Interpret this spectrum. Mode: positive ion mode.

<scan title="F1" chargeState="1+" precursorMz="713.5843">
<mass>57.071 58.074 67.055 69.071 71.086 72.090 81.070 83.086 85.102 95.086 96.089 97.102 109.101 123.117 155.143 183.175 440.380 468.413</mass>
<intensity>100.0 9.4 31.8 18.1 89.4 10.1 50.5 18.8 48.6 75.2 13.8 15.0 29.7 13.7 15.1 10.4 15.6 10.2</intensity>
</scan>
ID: By mass alone: 123.117 C9H15+, 109.101 C8H13+, 97.102 C7H13+, 95.086 C7H11+, 85.102 C6H13+, 83.086 C6H11+, 81.070 C6H9+, 71.086 C5H11+, 67.055 C5H7+. No confident formula. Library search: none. Elutes at 24.9 min.

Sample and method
Organism or sample type: Homo sapiens
Mass spectrometer: Q Exactive Plus
Run details: material: blood plasma; extract: MTBE/methanol
Study: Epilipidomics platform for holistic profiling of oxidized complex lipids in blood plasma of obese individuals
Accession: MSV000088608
